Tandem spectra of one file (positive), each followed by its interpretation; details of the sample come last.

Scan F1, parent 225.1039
81.0705, 142 <C6H9+> | 95.0860, 195 <C7H11+> | 109.1015, 542 <C8H13+> | 119.0857, 176 <C9H11+> | 123.0806, 118 | 123.1170, 130 <C9H15+> | 143.0258, 841 <C7H8ClO+> | 145.1011, 173 <C11H13+> | 147.0804, 142 <C10H11O+> | 147.1168, 368 <C11H15+> | 156.0934, 127 | 157.0415, 999 <C8H10ClO+> | 165.0465, 151 <C10H10Cl+> | 169.0414, 236 <C9H10ClO+> | 171.1168, 404 <C13H15+> | 189.1273, 592 <C13H17O+> | 207.0934, 295 <C13H16Cl+> | 225.1044, 330 <C13H18ClO+ precursor>
ID: Ion C13H18ClO+, likely [M+H]+ of C13H17ClO; structure open. (p = 0.78). RT = 616 s

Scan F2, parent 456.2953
95.0860, 136 <C7H11+> | 107.0859, 132 <C8H11+> | 115.0756, 372 <C6H11O2+> | 119.0858, 150 <C9H11+> | 121.1014, 129 | 123.0807, 169 | 143.0703, 469 <C7H11O3+> | 145.1012, 160 <C11H13+> | 157.1011, 282 <C12H13+> | 185.0961, 139 <C13H13O+> | 217.1223, 344 <C14H17O2+> | 265.1587, 236 | 269.1535, 407 | 283.1689, 228 | 293.1530, 210 | 311.1640, 999 | 315.1950, 260 | 343.1903, 684 <C21H27O4+>
ID: Tentative composition C24H42NO7+. Another ion of the same compound would help confirm this. (p = 0.61). RT = 600 s

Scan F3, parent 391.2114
81.0705, 163 <C6H9+> | 83.0861, 185 <C6H11+> | 93.0705, 133 <C7H9+> | 95.0860, 197 <C7H11+> | 107.0859, 219 <C8H11+> | 109.1014, 141 <C8H13+> | 123.0807, 205 | 133.1013, 131 | 149.0233, 999 <C8H5O3+> | 173.0961, 266 <C12H13O+> | 215.1069, 132 <C14H15O2+> | 274.1930, 145 <C18H26O2+•> | 285.1483, 231 <C18H21O3+> | 299.1642, 401 <C19H23O3+> | 317.1741, 132 | 327.1591, 242 <C20H23O4+> | 359.1848, 650 <C21H27O5+> | 391.2081, 479 <C22H31O6+ precursor>
ID: Ion C22H31O6+, likely [M+H]+ of C22H30O6; structure open. (p = 0.78). RT = 576 s

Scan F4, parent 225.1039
105.0702, 83 <C8H9+> | 109.1015, 416 <C8H13+> | 119.0857, 135 <C9H11+> | 133.0648, 59 <C9H9O+> | 143.0258, 855 <C7H8ClO+> | 145.1011, 182 <C11H13+> | 147.0804, 126 <C10H11O+> | 147.1167, 347 <C11H15+> | 156.0933, 115 | 157.0414, 999 <C8H10ClO+> | 161.1323, 58 <C12H17+> | 165.0464, 161 <C10H10Cl+> | 169.0414, 226 <C9H10ClO+> | 171.1167, 405 <C13H15+> | 172.1245, 62 | 189.1273, 643 <C13H17O+> | 207.0933, 321 <C13H16Cl+> | 225.1041, 334 <C13H18ClO+ precursor>
ID: Ion C13H18ClO+, likely [M+H]+ of C13H17ClO; structure open. (p = 0.78). RT = 610 s

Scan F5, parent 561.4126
81.0706, 17 <C6H9+> | 93.0704, 17 <C7H9+> | 95.0861, 19 <C7H11+> | 97.0653, 15 <C6H9O+> | 105.0704, 13 <C8H9+> | 107.0861, 19 <C8H11+> | 109.0651, 13 <C7H9O+> | 109.1015, 17 <C8H13+> | 119.0856, 11 <C9H11+> | 121.1016, 17 | 123.0807, 17 | 133.1015, 15 | 135.0804, 14 <C9H11O+> | 419.3131, 109 <C24H44NaO4+> | 421.2944, 16 <C25H41O5+> | 463.3396, 258 <C26H48NaO5+> | 519.3676, 13 <C29H52NaO6+> | 561.4132, 999 <C32H58NaO6+ precursor>
ID: Tentative composition C32H58NaO6+. (p = 0.53). RT = 595 s

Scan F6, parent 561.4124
95.0861, 7 | 107.0860, 7 | 121.1015, 7 | 123.0807, 6 | 377.2667, 11 | 419.3130, 114 <C24H44NaO4+> | 421.2923, 21 <C23H42NaO5+> | 463.3394, 285 <C26H48NaO5+> | 519.3654, 18 <C29H52NaO6+> | 561.4128, 999 <C32H58NaO6+ precursor>
ID: Tentative composition C32H58NaO6+. (p = 0.53). RT = 589 s

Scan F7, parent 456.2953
115.0756, 360 <C6H11O2+> | 119.0857, 75 <C9H11+> | 139.0753, 74 <C8H11O2+> | 143.0703, 500 <C7H11O3+> | 145.1012, 118 <C11H13+> | 149.0597, 92 <C9H9O2+> | 157.1012, 263 <C12H13+> | 185.0960, 146 <C13H13O+> | 191.0703, 102 <C11H11O3+> | 217.1223, 364 <C14H17O2+> | 223.1483, 75 <C17H19+> | 265.1587, 227 | 269.1535, 428 | 283.1690, 218 | 293.1533, 228 | 311.1640, 999 | 315.1952, 260 | 343.1903, 680 <C21H27O4+>
ID: Tentative composition C24H42NO7+. Another ion of the same compound would help confirm this. (p = 0.50). RT = 612 s

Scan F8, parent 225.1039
95.0860, 132 <C7H11+> | 105.0702, 145 <C8H9+> | 107.0858, 144 <C8H11+> | 109.1014, 484 <C8H13+> | 119.0857, 226 <C9H11+> | 133.1012, 202 | 143.0258, 999 <C7H8ClO+> | 145.1011, 197 <C11H13+> | 147.1167, 501 <C11H15+> | 149.1325, 166 <C11H17+> | 151.1117, 311 <C10H15O+> | 157.0414, 905 <C8H10ClO+> | 165.0449, 142 | 169.0414, 180 <C9H10ClO+> | 171.1167, 463 <C13H15+> | 189.1273, 711 <C13H17O+> | 207.0935, 371 <C13H16Cl+> | 225.1040, 379 <C13H18ClO+ precursor>
ID: Ion C13H18ClO+, likely [M+H]+ of C13H17ClO; structure open. (p = 0.88). RT = 578 s

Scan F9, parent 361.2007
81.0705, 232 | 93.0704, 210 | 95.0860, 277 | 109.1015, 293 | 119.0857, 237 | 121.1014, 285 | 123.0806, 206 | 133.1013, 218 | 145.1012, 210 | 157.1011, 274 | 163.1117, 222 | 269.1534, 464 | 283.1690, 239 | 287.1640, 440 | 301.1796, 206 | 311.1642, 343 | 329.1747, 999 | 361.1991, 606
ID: Losses from the precursor: CH4O to 329.1747, C2H4O2 to 301.1796. Formula candidates: C21H29O5+ (score 0.88, explains 95%). Assuming C21H29O5+: main product ions: 329.1747 C20H25O4+, 311.1642 C20H23O3+, 301.1796 C19H25O3+, 287.1640 C18H23O3+, 283.1690 C19H23O2+, 269.1534 C18H21O2+, 163.1117 C11H15O+, 157.1011 C12H13+, 145.1012 C11H13+, 119.0857 C9H11+, 109.1015 C8H13+, 95.0860 C7H11+, 93.0704 C7H9+, 81.0705 C6H9+. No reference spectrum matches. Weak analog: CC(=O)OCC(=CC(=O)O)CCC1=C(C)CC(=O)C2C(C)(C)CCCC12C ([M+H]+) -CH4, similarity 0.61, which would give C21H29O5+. RT = 605 s

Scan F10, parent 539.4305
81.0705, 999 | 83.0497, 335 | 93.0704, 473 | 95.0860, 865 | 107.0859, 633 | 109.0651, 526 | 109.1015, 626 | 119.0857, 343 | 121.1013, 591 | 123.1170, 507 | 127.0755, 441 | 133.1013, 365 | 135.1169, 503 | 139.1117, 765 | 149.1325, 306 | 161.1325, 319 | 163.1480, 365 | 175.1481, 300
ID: By mass alone: 163.1480 C12H19+, 161.1325 C12H17+, 149.1325 C11H17+, 139.1117 C9H15O+, 135.1169 C10H15+, 127.0755 C7H11O2+, 123.1170 C9H15+, 119.0857 C9H11+, 109.1015 C8H13+, 109.0651 C7H9O+, 107.0859 C8H11+, 95.0860 C7H11+, 93.0704 C7H9+. No formula scored well. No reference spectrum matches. RT = 599 s

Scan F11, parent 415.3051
81.0705, 128 <C6H9+> | 83.0497, 98 <C5H7O+> | 93.0703, 238 <C7H9+> | 95.0495, 209 <C6H7O+> | 95.0859, 144 <C7H11+> | 97.0652, 79 <C6H9O+> | 107.0858, 159 <C8H11+> | 109.0651, 137 <C7H9O+> | 109.1014, 79 <C8H13+> | 111.0807, 509 <C7H11O+> | 119.0857, 79 <C9H11+> | 121.0649, 198 <C8H9O+> | 133.1012, 107 | 135.0804, 194 <C9H11O+> | 139.0753, 485 <C8H11O2+> | 157.0860, 150 <C8H13O3+> | 171.1015, 999 <C9H15O3+> | 195.1015, 125 <C11H15O3+>
ID: Tentative composition C23H43O6+. (p = 0.61). RT = 595 s

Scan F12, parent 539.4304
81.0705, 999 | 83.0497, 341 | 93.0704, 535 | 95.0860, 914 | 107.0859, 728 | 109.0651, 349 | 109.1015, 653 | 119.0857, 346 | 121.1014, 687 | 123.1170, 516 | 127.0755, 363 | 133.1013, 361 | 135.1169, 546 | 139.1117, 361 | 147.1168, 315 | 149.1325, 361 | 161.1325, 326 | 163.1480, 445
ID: By mass alone: 163.1480 C12H19+, 161.1325 C12H17+, 149.1325 C11H17+, 147.1168 C11H15+, 139.1117 C9H15O+, 135.1169 C10H15+, 127.0755 C7H11O2+, 123.1170 C9H15+, 119.0857 C9H11+, 109.1015 C8H13+, 109.0651 C7H9O+, 107.0859 C8H11+, 95.0860 C7H11+, 93.0704 C7H9+, 83.0497 C5H7O+. No formula scored well. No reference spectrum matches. RT = 611 s

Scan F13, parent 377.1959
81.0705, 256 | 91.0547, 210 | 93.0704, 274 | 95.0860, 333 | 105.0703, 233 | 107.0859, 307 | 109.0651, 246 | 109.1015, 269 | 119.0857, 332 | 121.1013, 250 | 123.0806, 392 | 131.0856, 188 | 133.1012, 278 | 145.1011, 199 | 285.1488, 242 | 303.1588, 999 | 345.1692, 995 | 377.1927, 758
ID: Formula candidates: C21H29O6+ (score 0.81, explains 92%). The first would be C21H28O6 as [M+H]+. Assuming C21H29O6+: fragments: 345.1692 C20H25O5+, 303.1588 C18H23O4+, 285.1488 C18H21O3+, 145.1011 C11H13+, 131.0856 C10H11+, 119.0857 C9H11+, 109.1015 C8H13+, 109.0651 C7H9O+, 107.0859 C8H11+, 105.0703 C8H9+, 95.0860 C7H11+, 93.0704 C7H9+, 91.0547 C7H7+, 81.0705 C6H9+. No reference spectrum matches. RT = 575 s

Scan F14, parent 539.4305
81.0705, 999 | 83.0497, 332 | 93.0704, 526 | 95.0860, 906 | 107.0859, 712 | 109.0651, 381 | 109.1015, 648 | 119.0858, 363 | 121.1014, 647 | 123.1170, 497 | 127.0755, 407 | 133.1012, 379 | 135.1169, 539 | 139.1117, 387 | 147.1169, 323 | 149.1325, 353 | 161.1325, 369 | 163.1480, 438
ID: By mass alone: 163.1480 C12H19+, 161.1325 C12H17+, 149.1325 C11H17+, 147.1169 C11H15+, 139.1117 C9H15O+, 135.1169 C10H15+, 127.0755 C7H11O2+, 123.1170 C9H15+, 119.0858 C9H11+, 109.1015 C8H13+, 109.0651 C7H9O+, 107.0859 C8H11+, 95.0860 C7H11+, 93.0704 C7H9+, 83.0497 C5H7O+. No formula scored well. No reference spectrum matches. RT = 593 s

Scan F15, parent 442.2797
115.0755, 271 <C6H11O2+> | 121.1013, 86 | 139.0753, 85 <C8H11O2+> | 143.0702, 379 <C7H11O3+> | 145.1010, 132 <C11H13+> | 149.0598, 79 <C9H9O2+> | 157.1011, 278 <C12H13+> | 163.1116, 266 <C11H15O+> | 185.0959, 179 <C13H13O+> | 197.0807, 80 <C10H13O4+> | 217.1221, 498 <C14H17O2+> | 265.1584, 216 | 269.1533, 410 | 283.1689, 198 | 293.1531, 197 | 311.1638, 999 <C20H23O3+> | 315.1948, 236 | 343.1901, 723 <C21H27O4+>
ID: Ion C23H40NO7+, likely [M+NH4]+ of C23H36O7; structure open. (p = 0.82). RT = 567 s

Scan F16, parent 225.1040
95.0860, 109 <C7H11+> | 107.0859, 108 <C8H11+> | 109.1015, 268 <C8H13+> | 119.0857, 230 <C9H11+> | 133.1012, 370 | 143.0258, 327 <C7H8ClO+> | 147.0804, 117 <C10H11O+> | 147.1168, 281 <C11H15+> | 149.0961, 232 <C10H13O+> | 149.1324, 130 <C11H17+> | 151.1118, 116 <C10H15O+> | 157.0414, 282 <C8H10ClO+> | 161.1324, 204 <C12H17+> | 171.1168, 233 <C13H15+> | 174.1039, 343 | 189.1273, 999 <C13H17O+> | 207.0934, 139 <C13H16Cl+> | 225.1041, 245 <C13H18ClO+ precursor>
ID: Tentative composition C13H18ClO+. (p = 0.64). RT = 584 s

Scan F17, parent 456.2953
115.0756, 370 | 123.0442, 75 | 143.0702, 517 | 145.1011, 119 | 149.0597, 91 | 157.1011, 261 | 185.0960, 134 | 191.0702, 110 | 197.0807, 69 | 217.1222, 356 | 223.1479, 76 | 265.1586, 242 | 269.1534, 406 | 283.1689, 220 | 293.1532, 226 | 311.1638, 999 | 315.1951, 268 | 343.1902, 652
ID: Formula candidates: C24H42NO7+ (score 0.52, explains 62%). Assuming C24H42NO7+: main product ions: 343.1902 C21H27O4+, 223.1479 C17H19+, 217.1222 C14H17O2+, 197.0807 C10H13O4+, 191.0702 C11H11O3+, 185.0960 C13H13O+, 157.1011 C12H13+, 149.0597 C9H9O2+, 145.1011 C11H13+, 143.0702 C7H11O3+, 123.0442 C7H7O2+, 115.0756 C6H11O2+. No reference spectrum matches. RT = 594 s

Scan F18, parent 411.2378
81.0704, 79 <C6H9+> | 95.0860, 102 <C7H11+> | 97.0653, 84 <C6H9O+> | 107.0859, 84 <C8H11+> | 109.0651, 80 <C7H9O+> | 109.1015, 90 <C8H13+> | 115.0756, 74 <C6H11O2+> | 119.0857, 74 <C9H11+> | 121.1013, 105 | 123.0806, 178 | 125.0599, 193 <C7H9O2+> | 133.1011, 79 | 149.0597, 73 <C9H9O2+> | 163.1116, 344 <C11H15O+> | 181.1222, 999 <C11H17O2+> | 279.1931, 88 | 329.1745, 116 <C20H25O4+> | 361.2008, 112 <C21H29O5+>
ID: Ion C22H35O7+, likely [M+H]+ of C22H34O7; structure open. (p = 0.87). RT = 565 s

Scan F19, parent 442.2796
115.0755, 288 <C6H11O2+> | 139.0753, 80 <C8H11O2+> | 143.0702, 408 <C7H11O3+> | 145.1011, 112 <C11H13+> | 149.0597, 81 <C9H9O2+> | 157.1011, 271 <C12H13+> | 163.1116, 216 <C11H15O+> | 185.0960, 175 <C13H13O+> | 191.0701, 75 <C11H11O3+> | 197.0807, 77 <C10H13O4+> | 217.1221, 443 <C14H17O2+> | 265.1585, 206 | 269.1534, 403 | 283.1689, 197 | 293.1533, 188 | 311.1638, 999 <C20H23O3+> | 315.1950, 235 <C20H27O3+> | 343.1902, 705 <C21H27O4+>
ID: Ion C23H40NO7+, likely [M+NH4]+ of C23H36O7; structure open. (p = 0.82). RT = 562 s

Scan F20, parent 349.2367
95.0860, 195 <C7H11+> | 105.0105, 321 | 107.0858, 220 <C8H11+> | 109.1015, 201 <C8H13+> | 119.0857, 226 <C9H11+> | 121.1013, 164 | 123.0806, 186 | 133.1012, 258 | 135.0805, 256 <C9H11O+> | 135.1169, 168 <C10H15+> | 147.1168, 193 <C11H15+> | 163.1117, 198 <C11H15O+> | 264.1229, 160 | 282.1335, 214 | 300.1440, 515 | 303.2678, 253 | 331.2627, 999 | 349.2354, 298 <C21H33O4+ precursor>
ID: Ion C21H33O4+, likely [M+H]+ of C21H32O4; structure open. (p = 0.78). RT = 602 s

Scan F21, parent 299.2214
81.0704, 235 <C6H9+> | 95.0860, 392 <C7H11+> | 97.1016, 291 <C7H13+> | 107.0858, 264 <C8H11+> | 109.1015, 428 <C8H13+> | 111.1171, 295 <C8H15+> | 121.1014, 357 | 133.1012, 236 | 137.0961, 339 <C9H13O+> | 151.1118, 235 <C10H15O+> | 155.1065, 219 <C9H15O2+> | 203.1794, 591 <C15H23+> | 213.1637, 232 <C16H21+> | 221.1898, 999 <C15H25O+> | 231.1742, 323 <C16H23O+> | 249.1847, 880 <C16H25O2+> | 267.1956, 214 <C16H27O3+> | 285.2058, 404 <C16H29O4+>
ID: Tentatively the lipid FA 16:2;O2 methyl ester (C17H30O4, [M+H]+). (p = 0.53). RT = 614 s

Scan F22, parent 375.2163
109.1015, 146 <C8H13+> | 115.0755, 55 <C6H11O2+> | 143.0700, 56 <C7H11O3+> | 157.1011, 82 <C12H13+> | 185.0961, 151 <C13H13O+> | 199.1116, 161 <C14H15O+> | 217.1221, 60 <C14H17O2+> | 227.1065, 451 <C15H15O2+> | 255.1013, 741 | 259.1327, 126 <C16H19O3+> | 265.1584, 54 <C19H21O+> | 269.1533, 131 <C18H21O2+> | 283.1689, 58 <C19H23O2+> | 287.1276, 903 <C17H19O4+> | 293.1532, 62 <C20H21O2+> | 311.1638, 247 <C20H23O3+> | 343.1902, 999 <C21H27O4+> | 375.2143, 94 <C22H31O5+ precursor>
ID: Ion C22H31O5+, likely [M+H]+ of C22H30O5; structure open. (p = 0.84). RT = 617 s

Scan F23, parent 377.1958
81.0705, 175 <C6H9+> | 83.0862, 186 <C6H11+> | 93.0704, 153 <C7H9+> | 105.0702, 145 <C8H9+> | 107.0858, 216 <C8H11+> | 109.0651, 145 <C7H9O+> | 109.1014, 175 <C8H13+> | 119.0858, 196 <C9H11+> | 121.1013, 150 | 123.0806, 231 | 133.1012, 182 | 149.0598, 136 <C9H9O2+> | 191.0702, 156 <C11H11O3+> | 245.1166, 175 <C15H17O3+> | 261.1486, 182 <C16H21O3+> | 303.1589, 999 <C18H23O4+> | 345.1694, 943 <C20H25O5+> | 377.1924, 354 <C21H29O6+ precursor>
ID: Ion C21H29O6+, likely [M+H]+ of C21H28O6; structure open. (p = 0.85). RT = 580 s

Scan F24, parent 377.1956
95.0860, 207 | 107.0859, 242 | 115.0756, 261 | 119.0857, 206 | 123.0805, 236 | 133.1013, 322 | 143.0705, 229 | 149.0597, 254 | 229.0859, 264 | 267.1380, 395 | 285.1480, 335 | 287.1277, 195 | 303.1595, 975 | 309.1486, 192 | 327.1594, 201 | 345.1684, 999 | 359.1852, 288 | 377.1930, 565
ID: Losses from the precursor: H2O to 359.1852. By mass alone: 143.0705 C7H11O3+, 119.0857 C9H11+, 115.0756 C6H11O2+, 107.0859 C8H11+, 95.0860 C7H11+. No formula scored well. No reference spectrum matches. RT = 563 s

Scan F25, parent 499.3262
81.0705, 180 <C6H9+> | 93.0704, 221 <C7H9+> | 95.0860, 346 <C7H11+> | 97.0653, 174 <C6H9O+> | 105.0702, 197 <C8H9+> | 107.0859, 176 <C8H11+> | 109.1016, 169 <C8H13+> | 119.0858, 427 <C9H11+> | 121.1013, 173 | 123.0807, 543 | 133.1013, 195 | 137.0961, 275 <C9H13O+> | 141.0910, 597 <C8H13O2+> | 147.0805, 235 <C10H11O+> | 165.0911, 448 <C10H13O2+> | 183.1017, 747 <C10H15O3+> | 201.1121, 999 <C10H17O4+> | 225.1118, 224 <C12H17O4+>
ID: Ion C27H47O8+, likely [M+H]+ of C27H46O8; structure open. (p = 0.86). RT = 598 s

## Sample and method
Source given for the study: environmental samples
MS platform: Q Exactive
Sample: extract: PPL solid-phase extraction; material: seawater dissolved organic matter; method: positive mode
Project: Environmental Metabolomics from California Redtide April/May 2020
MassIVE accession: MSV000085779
